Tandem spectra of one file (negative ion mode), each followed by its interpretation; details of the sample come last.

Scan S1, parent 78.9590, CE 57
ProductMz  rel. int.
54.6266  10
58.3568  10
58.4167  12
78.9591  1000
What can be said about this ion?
Ion formula O3P-; adduct and structure open. Possibly formed in the source. Retention 641 s.

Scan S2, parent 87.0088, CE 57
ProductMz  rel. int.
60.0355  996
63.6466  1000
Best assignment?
Ion formula C3H3O3-; adduct and structure open. A better scan would help confirm this. Some main peaks are unassigned, so the spectrum may be mixed. Retention 642 s.

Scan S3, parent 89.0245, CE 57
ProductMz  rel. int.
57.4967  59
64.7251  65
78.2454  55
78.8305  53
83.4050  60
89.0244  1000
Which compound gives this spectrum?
Best ion formula, uncertain: C3H5O3-. A better scan would help confirm this. Retention 642 s.

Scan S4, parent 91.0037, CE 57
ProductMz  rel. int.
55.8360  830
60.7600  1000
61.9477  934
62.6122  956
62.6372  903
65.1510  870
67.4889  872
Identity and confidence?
Best ion formula, uncertain: C2H3O4-. A better scan would help confirm this. Some main peaks are unassigned, so the spectrum may be mixed. Retention 644 s.

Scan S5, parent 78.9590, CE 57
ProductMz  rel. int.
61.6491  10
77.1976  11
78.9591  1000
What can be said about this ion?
Ion formula O3P-; adduct and structure open. Possibly formed in the source. Retention 645 s.

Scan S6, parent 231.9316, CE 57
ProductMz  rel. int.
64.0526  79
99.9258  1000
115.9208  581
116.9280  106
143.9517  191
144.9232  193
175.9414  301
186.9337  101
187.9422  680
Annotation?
Reads as inorganic or metal-containing ion. Estimated probability 0.80. Retention 646 s.

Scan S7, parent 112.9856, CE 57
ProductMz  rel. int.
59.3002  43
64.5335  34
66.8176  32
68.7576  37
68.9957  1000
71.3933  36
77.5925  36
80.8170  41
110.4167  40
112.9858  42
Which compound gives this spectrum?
Tentatively Trifluoroacetic acid, O=C(O)C(F)(F)F (C2HF3O2, [M-H]-). Class: Carboxylic acids and derivatives. A better scan would help confirm this. Estimated probability 0.51. Retention 646 s.
Chance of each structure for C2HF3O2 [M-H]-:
  Trifluoroacetic acid, O=C(O)C(F)(F)F, p=51%
  2,2-difluoro-2-hydroxyacetyl fluoride, O=C(F)C(O)(F)F, p=8%
  3,3,4-trifluorodioxetane, FC1OOC1(F)F, p=4%
  not listed, p=37%
Fragment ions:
  68.9957 CF3- (CO2 lost)
  112.9858 C2F3O2- precursor

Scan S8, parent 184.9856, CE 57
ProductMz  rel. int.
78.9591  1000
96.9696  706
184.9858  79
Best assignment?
Tentatively 3-phosphoglyceric acid, O=C(O)C(O)COP(=O)(O)O (C3H7O7P, [M-H]-). Estimated probability 0.59. Retention 647 s.
Chance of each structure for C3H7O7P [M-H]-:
  3-phosphoglyceric acid, O=C(O)C(O)COP(=O)(O)O, p=59%
  2-phosphoglyceric acid, O=C(O)C(CO)OP(=O)(O)O, p=22%
  phosphono 2,3-dihydroxypropanoate, O=C(OP(=O)(O)O)C(O)CO, p=3%
  not listed, p=16%
Fragment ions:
  78.9591 O3P-
  96.9696 H2O4P- (C3H4O3 lost)
  184.9858 C3H6O7P- precursor

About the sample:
Source: Homo sapiens; Rickettsia parkeri
MS platform: Thermo Q Exactive HF hybrid Orbitrap
Time: 4 days
Material: A549 cells
Strain: A549
Treatment: Rickettsia parkeri infection
Run details: genotype: Rickettsia parkeri & human
Dataset: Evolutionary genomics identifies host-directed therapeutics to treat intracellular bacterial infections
